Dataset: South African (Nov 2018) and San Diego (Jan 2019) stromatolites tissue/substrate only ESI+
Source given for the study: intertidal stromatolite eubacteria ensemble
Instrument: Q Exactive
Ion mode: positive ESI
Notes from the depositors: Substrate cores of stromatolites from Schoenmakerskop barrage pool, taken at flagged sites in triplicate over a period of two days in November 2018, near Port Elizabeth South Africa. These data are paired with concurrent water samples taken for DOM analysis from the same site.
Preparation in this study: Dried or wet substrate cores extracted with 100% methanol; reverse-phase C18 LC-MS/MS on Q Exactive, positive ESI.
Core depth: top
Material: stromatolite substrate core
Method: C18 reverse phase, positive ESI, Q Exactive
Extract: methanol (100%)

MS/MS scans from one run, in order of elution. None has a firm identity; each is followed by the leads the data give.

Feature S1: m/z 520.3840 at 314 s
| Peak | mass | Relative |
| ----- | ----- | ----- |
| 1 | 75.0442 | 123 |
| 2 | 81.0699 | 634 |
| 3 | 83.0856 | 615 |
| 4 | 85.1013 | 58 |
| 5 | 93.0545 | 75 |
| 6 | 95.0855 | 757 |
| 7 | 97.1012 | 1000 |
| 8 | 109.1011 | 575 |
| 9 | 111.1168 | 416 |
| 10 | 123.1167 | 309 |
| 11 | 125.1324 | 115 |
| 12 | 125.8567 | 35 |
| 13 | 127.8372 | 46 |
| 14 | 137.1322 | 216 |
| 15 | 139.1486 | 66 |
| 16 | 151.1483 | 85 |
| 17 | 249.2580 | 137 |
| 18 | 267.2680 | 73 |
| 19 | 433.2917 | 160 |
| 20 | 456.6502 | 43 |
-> Candidate ion formulas, none certain: C27H54NO8+ (89% of fragment height). If C27H54NO8+: assigned ions: 267.2680 C18H35O+, 249.2580 C18H33+, 151.1483 C11H19+, 139.1486 C10H19+, 137.1322 C10H17+, 125.1324 C9H17+, 123.1167 C9H15+, 111.1168 C8H15+, 109.1011 C8H13+, 97.1012 C7H13+, 95.0855 C7H11+, 93.0545 C3H9O3+, 85.1013 C6H13+, 83.0856 C6H11+, 81.0699 C6H9+, 75.0442 C3H7O2+.

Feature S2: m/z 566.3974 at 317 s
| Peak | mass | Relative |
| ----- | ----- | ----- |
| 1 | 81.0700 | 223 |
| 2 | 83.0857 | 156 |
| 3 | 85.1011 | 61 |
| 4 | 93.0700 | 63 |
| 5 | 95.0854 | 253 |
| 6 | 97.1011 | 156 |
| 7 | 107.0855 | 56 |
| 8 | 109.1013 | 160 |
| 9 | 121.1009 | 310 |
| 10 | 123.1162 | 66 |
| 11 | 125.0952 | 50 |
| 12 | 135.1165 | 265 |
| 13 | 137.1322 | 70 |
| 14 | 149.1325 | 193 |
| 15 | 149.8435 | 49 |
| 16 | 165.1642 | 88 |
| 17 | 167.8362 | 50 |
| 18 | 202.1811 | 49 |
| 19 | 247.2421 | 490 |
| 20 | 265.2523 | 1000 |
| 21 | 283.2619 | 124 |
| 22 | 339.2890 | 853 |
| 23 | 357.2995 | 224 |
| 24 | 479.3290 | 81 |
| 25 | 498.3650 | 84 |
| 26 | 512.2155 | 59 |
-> Candidate ion formulas, none certain: C32H57NO5P+ (97% of fragment height). Small ions: 165.1642 C12H21+, 149.1325 C11H17+, 137.1322 C10H17+, 135.1165 C10H15+, 123.1162 C9H15+, 121.1009 C9H13+, 109.1013 C8H13+, 107.0855 C8H11+, 97.1011 C7H13+, 95.0854 C7H11+, 93.0700 C7H9+, 85.1011 C6H13+, 83.0857 C6H11+, 81.0700 C6H9+.

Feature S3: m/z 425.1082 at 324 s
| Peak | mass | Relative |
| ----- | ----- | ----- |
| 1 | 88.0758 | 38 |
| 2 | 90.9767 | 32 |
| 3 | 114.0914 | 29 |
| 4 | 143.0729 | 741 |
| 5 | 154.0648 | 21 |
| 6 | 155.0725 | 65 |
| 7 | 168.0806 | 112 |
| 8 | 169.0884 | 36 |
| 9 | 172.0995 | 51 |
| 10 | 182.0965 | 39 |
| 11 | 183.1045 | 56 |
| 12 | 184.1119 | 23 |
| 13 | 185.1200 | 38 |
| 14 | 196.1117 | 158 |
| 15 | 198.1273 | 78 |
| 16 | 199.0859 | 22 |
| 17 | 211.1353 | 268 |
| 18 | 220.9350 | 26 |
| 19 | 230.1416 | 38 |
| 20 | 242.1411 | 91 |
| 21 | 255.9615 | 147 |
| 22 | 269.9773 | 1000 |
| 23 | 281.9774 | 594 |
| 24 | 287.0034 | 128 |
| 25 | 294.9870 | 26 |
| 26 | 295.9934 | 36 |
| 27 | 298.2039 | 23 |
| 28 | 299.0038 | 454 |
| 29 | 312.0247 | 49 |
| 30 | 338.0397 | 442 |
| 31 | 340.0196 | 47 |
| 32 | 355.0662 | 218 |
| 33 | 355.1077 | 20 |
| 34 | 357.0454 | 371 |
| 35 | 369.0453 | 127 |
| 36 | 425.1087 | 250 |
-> Candidate ion formulas, none certain: C16H23N2NaO8P+ (100% of fragment height); C23H22ClN2O2S+ (100% of fragment height). The first would be C16H23N2O8P as [M+Na]+. If C16H23N2NaO8P+: fragment formulas: 369.0453 C12H15N2NaO8P+, 357.0454 C11H15N2NaO8P+, 355.0662 C12H17N2NaO7P+, 340.0196 C11H12NNaO8P+, 338.0397 C12H14NNaO7P+, 312.0247 C10H12NNaO7P+, 299.0038 C8H9N2NaO7P+, 287.0034 C7H9N2NaO7P+, 281.9774 C8H6NNaO7P+, 269.9773 C7H6NNaO7P+, 255.9615 C6H4NNaO7P+, 198.1273 C14H16N+, 196.1117 C14H14N+, 168.0806 C12H10N+. Mass differences fit C4H8 to 369.0453, C5H8 to 357.0454.

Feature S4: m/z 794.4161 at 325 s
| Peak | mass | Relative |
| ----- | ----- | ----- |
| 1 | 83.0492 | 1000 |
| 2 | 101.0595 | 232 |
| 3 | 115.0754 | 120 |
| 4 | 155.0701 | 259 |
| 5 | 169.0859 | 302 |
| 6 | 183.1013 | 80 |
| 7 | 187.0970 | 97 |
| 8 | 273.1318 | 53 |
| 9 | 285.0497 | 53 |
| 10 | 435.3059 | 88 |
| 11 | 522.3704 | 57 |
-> Small ions: 155.0701 C8H11O3+, 115.0754 C6H11O2+, 101.0595 C5H9O2+, 83.0492 C5H7O+.

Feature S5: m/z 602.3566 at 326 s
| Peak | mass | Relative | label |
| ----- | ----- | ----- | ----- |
| 1 | 81.0701 | 95 | C6H9+ |
| 2 | 83.0856 | 68 | C6H11+ |
| 3 | 85.1013 | 113 | C6H13+ |
| 4 | 95.0855 | 166 | C7H11+ |
| 5 | 97.1011 | 119 | C7H13+ |
| 6 | 109.1013 | 93 | C8H13+ |
| 7 | 111.1167 | 57 | C8H15+ |
| 8 | 123.1168 | 71 | C9H15+ |
| 9 | 137.1329 | 34 |  |
| 10 | 140.8874 | 16 |  |
| 11 | 144.1017 | 19 |  |
| 12 | 145.0265 | 15 |  |
| 13 | 184.1559 | 17 |  |
| 14 | 191.0006 | 25 |  |
| 15 | 249.2584 | 22 |  |
| 16 | 267.2682 | 236 | C18H35O+ |
| 17 | 285.2775 | 61 | C18H37O2+ |
| 18 | 341.3049 | 1000 | C21H41O3+ |
| 19 | 359.3152 | 77 | C21H43O4+ |
| 20 | 532.1038 | 18 |  |
| 21 | 551.0250 | 17 |  |
| 22 | 567.3185 | 20 |  |
-> A weak lead: SQMG 18:0, C27H52O11S, [M+NH4]+. Estimated probability 0.61.

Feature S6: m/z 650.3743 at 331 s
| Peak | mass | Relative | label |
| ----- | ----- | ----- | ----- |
| 1 | 83.0492 | 1000 | C5H7O+ |
| 2 | 97.0648 | 16 |  |
| 3 | 101.0597 | 305 | C5H9O2+ |
| 4 | 104.9000 | 12 |  |
| 5 | 115.0753 | 197 | C6H11O2+ |
| 6 | 140.1643 | 13 |  |
| 7 | 155.0383 | 15 |  |
| 8 | 176.2119 | 12 |  |
| 9 | 177.1778 | 12 |  |
| 10 | 183.1017 | 252 | C10H15O3+ |
| 11 | 201.1112 | 60 | C10H17O4+ |
| 12 | 215.1278 | 48 | C11H19O4+ |
| 13 | 219.1221 | 18 |  |
| 14 | 225.0291 | 12 |  |
| 15 | 233.1378 | 21 |  |
| 16 | 283.1541 | 19 |  |
| 17 | 301.1641 | 21 |  |
| 18 | 389.7517 | 13 |  |
| 19 | 461.8920 | 14 |  |
-> C31H56NO13+; most likely C31H52O13 as [M+NH4]+. No structure assigned. Likely class: Carboxylic acids and derivatives. Estimated probability 0.84.
Ranked candidates for C31H52O13 [M+NH4]+: COC(=O)C(OC(=O)C(OC(=O)C(OC(=O)C(OC(=O)C(OC(=O)C(O)C(C)C)C(C)C)C(C)C)C(C)C)C(C)C)C(C)C (10%) | none of these (90%)

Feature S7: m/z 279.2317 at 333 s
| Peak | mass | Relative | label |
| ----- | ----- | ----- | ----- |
| 1 | 79.0544 | 98 | C6H7+ |
| 2 | 80.9479 | 102 |  |
| 3 | 81.0700 | 411 | C6H9+ |
| 4 | 83.0491 | 84 | C5H7O+ |
| 5 | 83.0856 | 62 | C6H11+ |
| 6 | 85.0648 | 53 | C5H9O+ |
| 7 | 91.0540 | 76 | C7H7+ |
| 8 | 93.0698 | 200 | C7H9+ |
| 9 | 95.0854 | 410 | C7H11+ |
| 10 | 97.0649 | 42 | C6H9O+ |
| 11 | 97.1012 | 85 | C7H13+ |
| 12 | 107.0794 | 30 |  |
| 13 | 107.0855 | 188 | C8H11+ |
| 14 | 107.0920 | 32 |  |
| 15 | 109.1012 | 116 | C8H13+ |
| 16 | 121.1009 | 193 | C9H13+ |
| 17 | 123.1168 | 112 | C9H15+ |
| 18 | 131.0852 | 75 | C10H11+ |
| 19 | 133.1007 | 59 | C10H13+ |
| 20 | 135.1167 | 115 | C10H15+ |
| 21 | 137.1328 | 36 |  |
| 22 | 139.1116 | 359 | C9H15O+ |
| 23 | 149.0232 | 1000 |  |
| 24 | 149.0954 | 62 | C10H13O+ |
| 25 | 149.1323 | 84 | C11H17+ |
| 26 | 163.1115 | 38 |  |
| 27 | 167.1427 | 74 | C11H19O+ |
| 28 | 243.2118 | 45 | C18H27+ (2 H2O lost) |
| 29 | 251.2372 | 79 | C17H31O+ (CO lost) |
| 30 | 261.2210 | 89 | C18H29O+ (H2O lost) |
| 31 | 279.2314 | 333 | precursor |
-> Composition C18H31O2+; not identified further. Likely class: Fatty Acyls. Possibly formed in the source. Estimated probability 1.00.

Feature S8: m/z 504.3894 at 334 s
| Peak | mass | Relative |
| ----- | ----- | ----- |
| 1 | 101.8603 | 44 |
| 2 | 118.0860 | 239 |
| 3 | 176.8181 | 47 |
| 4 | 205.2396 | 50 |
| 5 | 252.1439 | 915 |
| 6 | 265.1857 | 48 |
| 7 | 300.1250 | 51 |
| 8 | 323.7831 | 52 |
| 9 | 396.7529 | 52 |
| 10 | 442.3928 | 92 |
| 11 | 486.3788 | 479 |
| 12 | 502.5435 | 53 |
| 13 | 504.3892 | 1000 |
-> Candidate ion formulas, none certain: C27H54NO7+ (51% of fragment height). The first would be C27H53NO7 as [M+H]+. If C27H54NO7+: peaks explained: 486.3788 C27H52NO6+, 252.1439 C10H22NO6+, 118.0860 C5H12NO2+. Mass differences fit H2O to 486.3788.

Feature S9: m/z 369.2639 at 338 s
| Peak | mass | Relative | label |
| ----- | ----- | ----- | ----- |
| 1 | 81.0699 | 102 | C6H9+ |
| 2 | 83.0493 | 72 | C5H7O+ |
| 3 | 84.9597 | 253 |  |
| 4 | 91.0540 | 84 | C7H7+ |
| 5 | 93.0699 | 95 | C7H9+ |
| 6 | 95.0856 | 136 | C7H11+ |
| 7 | 97.1016 | 61 | C7H13+ |
| 8 | 107.0854 | 125 | C8H11+ |
| 9 | 109.0649 | 75 | C7H9O+ |
| 10 | 111.0441 | 493 | C6H7O2+ |
| 11 | 111.0803 | 67 | C7H11O+ |
| 12 | 119.0855 | 64 | C9H11+ |
| 13 | 121.1009 | 106 | C9H13+ |
| 14 | 123.0806 | 106 | C8H11O+ |
| 15 | 125.0596 | 195 | C7H9O2+ |
| 16 | 135.0808 | 109 | C9H11O+ |
| 17 | 135.1165 | 120 | C10H15+ |
| 18 | 137.0595 | 419 | C8H9O2+ |
| 19 | 145.1006 | 129 | C11H13+ |
| 20 | 151.0755 | 62 | C9H11O2+ |
| 21 | 153.0912 | 104 | C9H13O2+ |
| 22 | 153.1272 | 166 | C10H17O+ |
| 23 | 155.1426 | 61 | C10H19O+ |
| 24 | 163.1119 | 167 | C11H15O+ |
| 25 | 175.1483 | 70 | C13H19+ |
| 26 | 179.1432 | 356 | C12H19O+ |
| 27 | 181.1221 | 452 | C11H17O2+ |
| 28 | 185.1322 | 96 | C14H17+ |
| 29 | 195.1376 | 157 | C12H19O2+ |
| 30 | 249.1488 | 197 |  |
| 31 | 267.1589 | 230 | C15H23O4+ |
| 32 | 319.2284 | 108 |  |
| 33 | 335.2584 | 1000 |  |
| 34 | 336.2657 | 70 |  |
| 35 | 351.1843 | 358 |  |
| 36 | 369.2625 | 119 | precursor |
-> Ion formula probably C21H37O5+. Estimated probability 0.89.

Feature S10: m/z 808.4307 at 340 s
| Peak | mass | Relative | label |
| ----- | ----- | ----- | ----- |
| 1 | 83.0492 | 1000 | C5H7O+ |
| 2 | 88.0077 | 45 |  |
| 3 | 101.0596 | 206 | C5H9O2+ |
| 4 | 103.0254 | 48 |  |
| 5 | 115.0755 | 105 | C6H11O2+ |
| 6 | 155.0700 | 44 | C8H11O3+ |
| 7 | 169.0858 | 250 | C9H13O3+ |
| 8 | 183.1017 | 121 | C10H15O3+ |
| 9 | 467.9741 | 49 |  |
| 10 | 502.1719 | 51 |  |
-> C38H66NO17+; most likely C38H62O17 as [M+NH4]+. No structure assigned. Estimated probability 0.72.

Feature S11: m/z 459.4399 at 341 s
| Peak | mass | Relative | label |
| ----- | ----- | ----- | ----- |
| 1 | 79.0545 | 56 | C6H7+ |
| 2 | 81.0700 | 839 | C6H9+ |
| 3 | 83.0856 | 541 | C6H11+ |
| 4 | 85.0649 | 75 | C5H9O+ |
| 5 | 85.1012 | 71 | C6H13+ |
| 6 | 93.0698 | 70 | C7H9+ |
| 7 | 95.0855 | 1000 | C7H11+ |
| 8 | 97.1012 | 741 | C7H13+ |
| 9 | 107.0854 | 51 | C8H11+ |
| 10 | 109.1012 | 660 | C8H13+ |
| 11 | 111.1168 | 367 | C8H15+ |
| 12 | 121.1011 | 168 | C9H13+ |
| 13 | 123.1167 | 335 | C9H15+ |
| 14 | 125.1324 | 138 | C9H17+ |
| 15 | 135.1167 | 150 | C10H15+ |
| 16 | 137.1325 | 182 | C10H17+ |
| 17 | 139.1482 | 30 |  |
| 18 | 149.1325 | 69 | C11H17+ |
| 19 | 151.1478 | 89 | C11H19+ |
| 20 | 163.0730 | 22 |  |
| 21 | 163.1479 | 32 |  |
| 22 | 165.0897 | 55 |  |
| 23 | 165.1638 | 40 |  |
| 24 | 177.1635 | 22 |  |
| 25 | 179.1039 | 44 |  |
| 26 | 179.1789 | 21 |  |
| 27 | 209.1147 | 67 |  |
| 28 | 289.2886 | 21 |  |
| 29 | 303.3031 | 20 |  |
| 30 | 331.3358 | 27 |  |
| 31 | 361.3816 | 20 |  |
| 32 | 363.3600 | 30 |  |
| 33 | 379.3933 | 25 |  |
| 34 | 387.3983 | 323 | C28H51+ (H8O4 lost) |
| 35 | 405.4089 | 638 | C28H53O+ (3 H2O lost) |
| 36 | 423.4211 | 39 |  |
-> [M+H]+ of C28H58O4; a weak lead is octacosane-1,3,25,27-tetrol, CC(O)CC(O)CCCCCCCCCCCCCCCCCCCCCC(O)CCO or something close to it. Estimated probability 0.51.
Ranked candidates for C28H58O4 [M+H]+: octacosane-1,3,25,27-tetrol, CC(O)CC(O)CCCCCCCCCCCCCCCCCCCCCC(O)CCO (26%) | OCCCC(O)CCCCCCCCCCCCCCCCCCCCCC(O)CCO (in silico) (3%) | none of these (71%)

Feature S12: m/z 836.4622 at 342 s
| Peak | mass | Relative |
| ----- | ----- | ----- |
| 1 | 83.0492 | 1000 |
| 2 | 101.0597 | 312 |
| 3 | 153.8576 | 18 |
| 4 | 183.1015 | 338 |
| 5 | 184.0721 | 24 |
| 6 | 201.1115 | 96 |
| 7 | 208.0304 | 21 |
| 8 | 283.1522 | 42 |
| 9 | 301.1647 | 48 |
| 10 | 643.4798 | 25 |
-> Small ions: 101.0597 C5H9O2+, 83.0492 C5H7O+.

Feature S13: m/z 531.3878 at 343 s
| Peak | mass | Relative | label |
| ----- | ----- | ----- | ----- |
| 1 | 104.1071 | 20 |  |
| 2 | 111.0667 | 11 |  |
| 3 | 118.0863 | 15 |  |
| 4 | 131.1067 | 20 |  |
| 5 | 165.0882 | 1000 |  |
| 6 | 167.1038 | 17 |  |
| 7 | 181.1195 | 655 | C9H18NaO2+ |
| 8 | 209.1133 | 15 |  |
| 9 | 225.1455 | 37 |  |
| 10 | 252.1442 | 58 |  |
| 11 | 253.1482 | 31 |  |
| 12 | 253.1767 | 24 |  |
| 13 | 291.3023 | 10 |  |
| 14 | 297.2036 | 131 | C15H30NaO4+ |
| 15 | 513.3992 | 40 |  |
-> Ion formula probably C27H56NaO8+. Another ion of the same compound would help confirm this. Estimated probability 0.73.

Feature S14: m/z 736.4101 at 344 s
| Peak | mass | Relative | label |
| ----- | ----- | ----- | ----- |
| 1 | 83.0492 | 1000 | C5H7O+ |
| 2 | 91.8649 | 18 |  |
| 3 | 101.0597 | 281 | C5H9O2+ |
| 4 | 115.0754 | 137 | C6H11O2+ |
| 5 | 130.1236 | 11 |  |
| 6 | 169.0857 | 138 | C9H13O3+ |
| 7 | 183.1013 | 195 | C10H15O3+ |
| 8 | 187.0969 | 25 |  |
| 9 | 201.1121 | 73 | C10H17O4+ |
| 10 | 215.1266 | 22 |  |
| 11 | 219.1230 | 11 |  |
| 12 | 269.1393 | 18 |  |
| 13 | 283.1534 | 21 |  |
| 14 | 287.1485 | 25 |  |
| 15 | 301.1618 | 11 |  |
| 16 | 705.8001 | 11 |  |
-> Ion formula probably C35H62NO15+. Estimated probability 0.66.

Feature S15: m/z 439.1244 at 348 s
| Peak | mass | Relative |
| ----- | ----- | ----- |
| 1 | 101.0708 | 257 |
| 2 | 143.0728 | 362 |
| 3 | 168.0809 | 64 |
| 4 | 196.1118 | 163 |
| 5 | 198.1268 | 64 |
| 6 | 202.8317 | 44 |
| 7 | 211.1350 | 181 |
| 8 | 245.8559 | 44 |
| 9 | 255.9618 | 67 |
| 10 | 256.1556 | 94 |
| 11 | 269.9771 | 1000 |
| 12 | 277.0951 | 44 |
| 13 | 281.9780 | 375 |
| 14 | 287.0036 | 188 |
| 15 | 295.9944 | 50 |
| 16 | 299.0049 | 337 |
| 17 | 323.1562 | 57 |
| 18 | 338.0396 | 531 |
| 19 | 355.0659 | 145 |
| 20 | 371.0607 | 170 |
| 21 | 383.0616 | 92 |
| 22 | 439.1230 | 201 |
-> Mass differences fit C5H8 to 371.0607. Small ions: 101.0708 C4H9N2O+.

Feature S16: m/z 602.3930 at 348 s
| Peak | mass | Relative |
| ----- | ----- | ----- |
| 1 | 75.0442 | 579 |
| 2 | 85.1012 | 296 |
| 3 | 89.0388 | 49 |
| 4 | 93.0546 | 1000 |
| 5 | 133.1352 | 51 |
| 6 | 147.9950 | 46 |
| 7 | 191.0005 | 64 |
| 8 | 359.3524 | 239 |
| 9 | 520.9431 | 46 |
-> Small ions: 93.0546 C3H9O3+, 85.1012 C6H13+, 75.0442 C3H7O2+.
